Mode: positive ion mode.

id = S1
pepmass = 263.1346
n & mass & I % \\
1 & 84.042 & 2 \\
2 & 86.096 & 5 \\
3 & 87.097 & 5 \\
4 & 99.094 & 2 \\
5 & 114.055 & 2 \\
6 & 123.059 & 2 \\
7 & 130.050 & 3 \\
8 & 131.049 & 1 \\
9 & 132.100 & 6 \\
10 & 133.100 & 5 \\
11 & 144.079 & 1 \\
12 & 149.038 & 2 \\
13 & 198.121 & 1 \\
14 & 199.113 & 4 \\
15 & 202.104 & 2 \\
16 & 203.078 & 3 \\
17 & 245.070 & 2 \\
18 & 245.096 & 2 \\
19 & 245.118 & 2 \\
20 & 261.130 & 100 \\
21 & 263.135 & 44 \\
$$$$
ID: Low-mass fragments fit 133.100 C10H13+, 86.096 C5H12N+. Retention time: 132 s.

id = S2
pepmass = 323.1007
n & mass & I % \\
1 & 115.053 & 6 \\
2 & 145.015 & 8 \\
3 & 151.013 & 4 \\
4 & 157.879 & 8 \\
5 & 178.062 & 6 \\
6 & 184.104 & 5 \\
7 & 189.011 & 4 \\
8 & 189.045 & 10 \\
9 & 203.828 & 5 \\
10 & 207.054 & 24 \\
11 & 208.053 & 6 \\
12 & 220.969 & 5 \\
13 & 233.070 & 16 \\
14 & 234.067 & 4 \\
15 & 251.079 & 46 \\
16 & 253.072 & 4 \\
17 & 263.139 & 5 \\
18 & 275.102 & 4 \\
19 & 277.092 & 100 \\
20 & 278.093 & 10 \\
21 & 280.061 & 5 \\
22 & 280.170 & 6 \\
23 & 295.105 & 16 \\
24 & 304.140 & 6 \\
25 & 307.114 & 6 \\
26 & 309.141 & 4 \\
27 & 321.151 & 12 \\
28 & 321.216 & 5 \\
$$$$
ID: Ion formula probably C18H15N2O4+. This scan alone may not settle the call. Retention time: 132 s.

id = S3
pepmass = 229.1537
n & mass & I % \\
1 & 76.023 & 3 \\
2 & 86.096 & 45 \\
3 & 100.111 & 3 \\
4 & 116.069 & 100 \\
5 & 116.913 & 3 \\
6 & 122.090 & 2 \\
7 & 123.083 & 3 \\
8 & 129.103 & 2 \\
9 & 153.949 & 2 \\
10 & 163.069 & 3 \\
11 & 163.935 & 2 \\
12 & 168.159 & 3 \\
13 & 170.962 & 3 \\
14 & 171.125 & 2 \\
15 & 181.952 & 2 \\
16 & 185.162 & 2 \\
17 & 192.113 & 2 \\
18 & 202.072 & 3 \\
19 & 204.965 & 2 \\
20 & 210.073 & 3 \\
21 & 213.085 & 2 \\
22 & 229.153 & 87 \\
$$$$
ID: Ion C11H21N2O3+, likely [M+H]+ of C11H20N2O3; structure open. Likely class: Carboxylic acids and derivatives. This scan alone may not settle the call. Retention time: 130 s.
Structure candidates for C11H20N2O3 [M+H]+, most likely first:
H-Ile-Pro-OH, CCC(C)C(N)C(=O)N1CCCC1C(=O)O: 8%
Leucylproline, CC(C)CC(N)C(=O)N1CCCC1C(=O)O: 5%
none of these: 87%
Peak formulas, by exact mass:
m/z 86.096 C5H12N+
m/z 116.069 C5H10NO2+
m/z 229.153 C11H21N2O3+ (precursor)

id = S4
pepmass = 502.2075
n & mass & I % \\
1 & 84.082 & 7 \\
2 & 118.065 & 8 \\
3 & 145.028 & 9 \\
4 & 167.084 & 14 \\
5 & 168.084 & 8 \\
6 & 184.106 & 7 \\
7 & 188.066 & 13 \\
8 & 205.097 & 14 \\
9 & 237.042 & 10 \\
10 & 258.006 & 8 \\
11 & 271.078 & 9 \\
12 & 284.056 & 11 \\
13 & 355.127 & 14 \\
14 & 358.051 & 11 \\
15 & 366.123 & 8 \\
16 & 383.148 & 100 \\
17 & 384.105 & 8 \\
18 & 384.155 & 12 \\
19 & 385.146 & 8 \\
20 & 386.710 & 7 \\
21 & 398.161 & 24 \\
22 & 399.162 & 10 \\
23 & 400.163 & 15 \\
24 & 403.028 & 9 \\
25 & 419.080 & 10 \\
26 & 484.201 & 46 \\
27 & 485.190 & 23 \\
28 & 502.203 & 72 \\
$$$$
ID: Low-mass fragments fit 118.065 C8H8N+, 84.082 C5H10N+. Retention time: 128 s.

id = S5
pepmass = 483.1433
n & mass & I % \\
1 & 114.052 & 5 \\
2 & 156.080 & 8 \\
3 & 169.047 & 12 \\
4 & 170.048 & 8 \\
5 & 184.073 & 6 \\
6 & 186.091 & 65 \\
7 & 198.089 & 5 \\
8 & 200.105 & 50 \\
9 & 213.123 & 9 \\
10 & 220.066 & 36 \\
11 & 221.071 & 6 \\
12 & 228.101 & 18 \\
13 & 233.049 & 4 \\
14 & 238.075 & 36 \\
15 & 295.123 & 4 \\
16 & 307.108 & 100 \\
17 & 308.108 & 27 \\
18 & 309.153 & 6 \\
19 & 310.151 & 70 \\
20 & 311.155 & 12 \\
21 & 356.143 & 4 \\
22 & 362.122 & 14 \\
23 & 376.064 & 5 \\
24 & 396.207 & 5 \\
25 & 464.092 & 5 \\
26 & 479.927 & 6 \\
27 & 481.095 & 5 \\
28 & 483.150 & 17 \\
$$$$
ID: Ion C19H21F2N6O7+, likely [M+H]+ of C19H20F2N6O7; structure open. Likely class: Organooxygen compounds. Retention time: 139 s.
Structure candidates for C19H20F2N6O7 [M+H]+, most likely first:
O=C(O)C1OC(OC(Cn2cncn2)(Cn2cncn2)c2ccc(F)cc2F)C(O)C(O)C1O: 41%
none of these: 59%
Peak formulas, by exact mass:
m/z 184.073 C4H11FN3O4+
m/z 308.108 C16H16F2NO3+

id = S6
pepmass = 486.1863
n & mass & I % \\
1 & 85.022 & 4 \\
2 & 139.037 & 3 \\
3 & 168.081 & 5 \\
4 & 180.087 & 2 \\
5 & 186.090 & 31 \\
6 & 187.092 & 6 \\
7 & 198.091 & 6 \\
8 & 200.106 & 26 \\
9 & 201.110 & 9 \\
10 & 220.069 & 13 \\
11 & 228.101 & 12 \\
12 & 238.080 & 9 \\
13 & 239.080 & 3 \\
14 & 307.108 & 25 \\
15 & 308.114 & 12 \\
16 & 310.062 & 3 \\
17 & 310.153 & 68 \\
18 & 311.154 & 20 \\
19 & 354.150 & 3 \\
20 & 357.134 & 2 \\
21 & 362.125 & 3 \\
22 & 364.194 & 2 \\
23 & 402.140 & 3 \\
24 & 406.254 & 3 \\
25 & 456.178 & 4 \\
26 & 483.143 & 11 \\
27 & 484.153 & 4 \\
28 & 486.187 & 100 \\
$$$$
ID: Ranked ion formulas (unconfirmed): C24H28N3O8+ 0.11. Mass differences fit C6H8O6 to 310.153. Retention time: 138 s.

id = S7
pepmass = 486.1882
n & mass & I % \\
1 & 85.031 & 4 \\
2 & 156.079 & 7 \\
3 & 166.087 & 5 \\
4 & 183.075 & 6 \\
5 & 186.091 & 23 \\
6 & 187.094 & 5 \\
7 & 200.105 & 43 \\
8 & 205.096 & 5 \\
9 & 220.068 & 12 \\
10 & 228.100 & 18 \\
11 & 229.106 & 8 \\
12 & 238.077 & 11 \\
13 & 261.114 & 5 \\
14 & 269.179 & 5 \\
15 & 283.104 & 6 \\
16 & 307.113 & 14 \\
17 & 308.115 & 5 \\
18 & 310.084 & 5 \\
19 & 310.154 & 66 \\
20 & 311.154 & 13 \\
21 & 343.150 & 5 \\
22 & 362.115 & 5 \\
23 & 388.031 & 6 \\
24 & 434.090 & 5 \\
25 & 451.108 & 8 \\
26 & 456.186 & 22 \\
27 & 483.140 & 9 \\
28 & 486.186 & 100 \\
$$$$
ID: Ion formula probably C24H28N3O8+. Retention time: 139 s.
Structure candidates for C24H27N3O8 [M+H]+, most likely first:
Cc1nccn1CC1CCc2c(c3cccc(OC4OC(C(=O)O)C(O)C(O)C4O)c3n2C)C1=O: 31%
Cc1nccn1CC1CCc2c(c3ccc(OC4OC(C(=O)O)C(O)C(O)C4O)cc3n2C)C1=O (in silico): 3%
none of these: 66%
Peak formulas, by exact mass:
m/z 156.079 C11H10N+
m/z 166.087 C9H12NO2+
m/z 183.075 C8H11N2O3+
m/z 186.091 C12H12NO+
m/z 200.105 C13H14NO+
m/z 205.096 C11H13N2O2+
m/z 228.100 C14H14NO2+
m/z 310.084 C21H12NO2+
m/z 310.154 C18H20N3O2+
m/z 486.186 C24H28N3O8+ (precursor)

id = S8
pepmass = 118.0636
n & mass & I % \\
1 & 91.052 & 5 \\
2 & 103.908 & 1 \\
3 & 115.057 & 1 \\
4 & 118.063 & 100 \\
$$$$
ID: Composition C8H8N+; not identified further. This scan alone may not settle the call. Retention time: 126 s.

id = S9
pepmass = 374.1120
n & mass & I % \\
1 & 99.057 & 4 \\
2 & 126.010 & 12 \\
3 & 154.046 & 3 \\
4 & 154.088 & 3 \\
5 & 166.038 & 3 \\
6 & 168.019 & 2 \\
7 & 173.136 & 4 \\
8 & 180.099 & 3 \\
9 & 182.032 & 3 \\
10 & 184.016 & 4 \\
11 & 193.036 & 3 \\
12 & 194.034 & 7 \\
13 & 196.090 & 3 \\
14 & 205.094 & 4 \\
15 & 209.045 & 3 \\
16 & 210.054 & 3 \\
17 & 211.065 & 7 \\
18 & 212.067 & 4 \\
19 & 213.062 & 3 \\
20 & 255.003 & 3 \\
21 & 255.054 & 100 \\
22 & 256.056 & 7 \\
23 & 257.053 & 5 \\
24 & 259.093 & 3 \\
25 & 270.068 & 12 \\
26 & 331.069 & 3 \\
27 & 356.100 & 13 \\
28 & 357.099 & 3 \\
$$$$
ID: Tentatively CC(N)C(NC(=O)C(=NOC(C)(C)C(=O)O)c1csc(N)n1)C(=O)O (C13H19N5O6S, [M+H]+). Likely class: Carboxylic acids and derivatives. Retention time: 127 s.
Structure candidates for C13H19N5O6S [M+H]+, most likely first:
CC(N)C(NC(=O)C(=NOC(C)(C)C(=O)O)c1csc(N)n1)C(=O)O: 64%
none of these: 36%
Peak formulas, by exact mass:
m/z 126.010 C4H4N3S+
m/z 255.054 C9H11N4O3S+
m/z 257.053 C5H13N4O6S+
m/z 270.068 C10H12N3O6+
m/z 356.100 C13H18N5O5S+ (H2O lost)

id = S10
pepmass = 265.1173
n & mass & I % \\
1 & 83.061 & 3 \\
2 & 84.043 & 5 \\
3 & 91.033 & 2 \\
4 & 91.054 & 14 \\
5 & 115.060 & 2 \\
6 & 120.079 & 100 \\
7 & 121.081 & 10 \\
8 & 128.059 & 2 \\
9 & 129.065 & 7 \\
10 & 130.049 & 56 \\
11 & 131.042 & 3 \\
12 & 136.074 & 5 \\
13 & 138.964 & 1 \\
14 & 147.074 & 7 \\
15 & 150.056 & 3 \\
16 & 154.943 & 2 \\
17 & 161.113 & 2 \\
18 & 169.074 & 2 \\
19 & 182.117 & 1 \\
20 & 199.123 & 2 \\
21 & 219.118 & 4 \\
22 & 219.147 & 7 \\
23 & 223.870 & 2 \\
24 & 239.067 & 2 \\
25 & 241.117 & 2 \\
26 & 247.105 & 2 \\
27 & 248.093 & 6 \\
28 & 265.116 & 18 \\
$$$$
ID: [M+H]+ of C13H16N2O4, probably Phenylacetylglutamine, NC(=O)CCC(NC(=O)Cc1ccccc1)C(=O)O. Likely class: Carboxylic acids and derivatives. Retention time: 144 s.
Structure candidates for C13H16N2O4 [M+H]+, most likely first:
Phenylacetylglutamine, NC(=O)CCC(NC(=O)Cc1ccccc1)C(=O)O: 81%
none of these: 19%
Peak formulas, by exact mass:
m/z 84.043 C4H6NO+
m/z 91.054 C7H7+ benzyl/tropylium
m/z 120.079 C8H10N+
m/z 129.065 C5H9N2O2+
m/z 130.049 C5H8NO3+ (piece *C(CCC(N)=O)C(=O)O)
m/z 136.074 C8H10NO+ (piece *NC(=O)Cc1ccccc1)
m/z 147.074 C5H11N2O3+ (piece *NC(CCC(N)=O)C(=O)O)
m/z 265.116 C13H17N2O4+ (precursor)

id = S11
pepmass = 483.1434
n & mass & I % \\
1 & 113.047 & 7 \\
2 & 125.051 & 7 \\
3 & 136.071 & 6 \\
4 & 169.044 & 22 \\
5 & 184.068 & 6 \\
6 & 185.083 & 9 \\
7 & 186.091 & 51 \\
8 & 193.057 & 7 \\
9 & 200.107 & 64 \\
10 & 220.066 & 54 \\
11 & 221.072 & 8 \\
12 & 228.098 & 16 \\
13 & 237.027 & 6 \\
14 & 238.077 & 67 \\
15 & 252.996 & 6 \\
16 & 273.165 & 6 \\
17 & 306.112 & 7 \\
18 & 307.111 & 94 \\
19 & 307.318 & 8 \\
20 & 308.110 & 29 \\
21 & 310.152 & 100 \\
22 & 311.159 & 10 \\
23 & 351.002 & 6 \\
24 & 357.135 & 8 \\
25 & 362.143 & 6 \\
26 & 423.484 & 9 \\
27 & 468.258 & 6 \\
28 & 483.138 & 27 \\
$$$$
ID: Ion C19H21F2N6O7+, likely [M+H]+ of C19H20F2N6O7; structure open. Likely class: Organooxygen compounds. Retention time: 137 s.
Structure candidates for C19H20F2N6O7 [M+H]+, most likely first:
O=C(O)C1OC(OC(Cn2cncn2)(Cn2cncn2)c2ccc(F)cc2F)C(O)C(O)C1O: 41%
none of these: 59%
Peak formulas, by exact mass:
m/z 136.071 C3H10N3O3+
m/z 307.111 C13H13F2N6O+
m/z 483.138 C19H21F2N6O7+ (precursor)

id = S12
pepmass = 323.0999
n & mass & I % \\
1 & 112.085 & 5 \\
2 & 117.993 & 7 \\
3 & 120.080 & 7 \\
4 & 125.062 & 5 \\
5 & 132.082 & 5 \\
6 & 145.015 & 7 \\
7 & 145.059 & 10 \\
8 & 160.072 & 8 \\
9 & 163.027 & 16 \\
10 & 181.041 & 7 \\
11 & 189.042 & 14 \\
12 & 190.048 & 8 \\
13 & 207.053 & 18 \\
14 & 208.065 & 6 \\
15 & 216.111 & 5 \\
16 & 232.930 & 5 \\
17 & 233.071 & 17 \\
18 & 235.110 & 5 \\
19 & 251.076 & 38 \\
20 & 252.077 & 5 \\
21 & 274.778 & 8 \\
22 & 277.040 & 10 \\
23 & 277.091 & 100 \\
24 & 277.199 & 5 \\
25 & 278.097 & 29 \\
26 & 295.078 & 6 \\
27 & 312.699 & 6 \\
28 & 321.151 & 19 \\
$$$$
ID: Likely metal adduct ion. Retention time: 132 s.

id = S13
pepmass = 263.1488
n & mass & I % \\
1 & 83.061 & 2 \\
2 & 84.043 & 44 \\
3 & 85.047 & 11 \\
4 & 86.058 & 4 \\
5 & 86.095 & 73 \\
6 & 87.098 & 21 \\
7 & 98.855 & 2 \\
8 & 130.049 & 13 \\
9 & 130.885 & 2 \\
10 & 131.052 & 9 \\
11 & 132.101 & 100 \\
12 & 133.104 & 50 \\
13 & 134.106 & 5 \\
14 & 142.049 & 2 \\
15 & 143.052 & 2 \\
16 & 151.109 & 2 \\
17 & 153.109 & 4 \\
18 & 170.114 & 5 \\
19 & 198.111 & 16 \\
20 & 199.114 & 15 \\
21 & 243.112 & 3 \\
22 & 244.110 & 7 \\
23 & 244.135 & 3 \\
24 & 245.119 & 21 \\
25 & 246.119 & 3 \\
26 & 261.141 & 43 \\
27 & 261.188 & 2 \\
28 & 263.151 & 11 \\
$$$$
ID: Low-mass fragments fit 86.095 C5H12N+. Often a marker: 86.095 (leucine or isoleucine immonium); isomers are possible. Retention time: 130 s.

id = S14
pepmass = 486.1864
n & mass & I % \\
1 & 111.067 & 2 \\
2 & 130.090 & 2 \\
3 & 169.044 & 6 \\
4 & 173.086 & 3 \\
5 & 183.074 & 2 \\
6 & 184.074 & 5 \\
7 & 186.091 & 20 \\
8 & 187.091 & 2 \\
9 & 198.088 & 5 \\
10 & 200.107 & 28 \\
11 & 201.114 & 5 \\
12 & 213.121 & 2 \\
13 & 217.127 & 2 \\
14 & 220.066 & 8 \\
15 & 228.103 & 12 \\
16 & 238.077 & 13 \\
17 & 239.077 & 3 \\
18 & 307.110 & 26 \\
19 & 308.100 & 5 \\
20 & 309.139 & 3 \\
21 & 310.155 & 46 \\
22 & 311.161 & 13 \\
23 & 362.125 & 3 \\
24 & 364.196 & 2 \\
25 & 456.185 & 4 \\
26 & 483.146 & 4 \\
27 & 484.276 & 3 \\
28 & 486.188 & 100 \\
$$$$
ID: Ion formula probably C24H28N3O8+. Retention time: 138 s.
Structure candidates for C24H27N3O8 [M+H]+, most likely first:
Cc1nccn1CC1CCc2c(c3cccc(OC4OC(C(=O)O)C(O)C(O)C4O)c3n2C)C1=O: 31%
Cc1nccn1CC1CCc2c(c3cc(OC4OC(C(=O)O)C(O)C(O)C4O)ccc3n2C)C1=O (in silico): 3%
Cc1nccn1CC1CCc2c(c3ccc(OC4OC(C(=O)O)C(O)C(O)C4O)cc3n2C)C1=O (in silico): 3%
none of these: 63%
Peak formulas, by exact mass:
m/z 169.044 C3H9N2O6+
m/z 183.074 C8H11N2O3+
m/z 184.074 C12H10NO+
m/z 186.091 C12H12NO+
m/z 200.107 C13H14NO+
m/z 213.121 C10H17N2O3+
m/z 239.077 C8H15O8+
m/z 308.100 C17H14N3O3+
m/z 310.155 C18H20N3O2+
m/z 486.188 C24H28N3O8+ (precursor)

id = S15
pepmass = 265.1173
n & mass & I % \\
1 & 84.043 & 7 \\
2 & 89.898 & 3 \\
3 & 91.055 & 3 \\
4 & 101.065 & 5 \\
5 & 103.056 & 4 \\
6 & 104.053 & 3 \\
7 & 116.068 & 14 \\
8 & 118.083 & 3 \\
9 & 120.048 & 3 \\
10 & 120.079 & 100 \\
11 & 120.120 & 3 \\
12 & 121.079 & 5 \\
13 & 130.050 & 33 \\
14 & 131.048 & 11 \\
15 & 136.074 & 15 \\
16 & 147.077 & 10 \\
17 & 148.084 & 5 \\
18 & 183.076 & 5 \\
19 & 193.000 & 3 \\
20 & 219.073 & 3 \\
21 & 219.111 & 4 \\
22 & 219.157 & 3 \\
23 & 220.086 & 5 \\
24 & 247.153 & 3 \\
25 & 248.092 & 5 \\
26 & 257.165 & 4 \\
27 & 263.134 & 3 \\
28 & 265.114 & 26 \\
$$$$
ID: [M+H]+ of C13H16N2O4, probably Phenylacetylglutamine, NC(=O)CCC(NC(=O)Cc1ccccc1)C(=O)O. Likely class: Carboxylic acids and derivatives. Retention time: 145 s.
Structure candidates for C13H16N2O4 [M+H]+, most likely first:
Phenylacetylglutamine, NC(=O)CCC(NC(=O)Cc1ccccc1)C(=O)O: 79%
none of these: 21%
Peak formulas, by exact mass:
m/z 84.043 C4H6NO+
m/z 116.068 C5H10NO2+
m/z 120.079 C8H10N+
m/z 130.050 C5H8NO3+ (piece *C(CCC(N)=O)C(=O)O)
m/z 131.048 C9H7O+
m/z 136.074 C8H10NO+ (piece *NC(=O)Cc1ccccc1)
m/z 183.076 C8H11N2O3+ (C5H6O lost)
m/z 248.092 C13H14NO4+ (NH3 lost)
m/z 265.114 C13H17N2O4+ (precursor)

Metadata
Organism: Homo sapiens
Instrument: maXis impact HD
Extract: 90% ethanol-water
Material: stool (fecal swab)
Method: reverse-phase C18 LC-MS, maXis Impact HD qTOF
Data set: American Gut Phase 1 - Metabolomics
Keywords: human, stool, fecal, metabolome
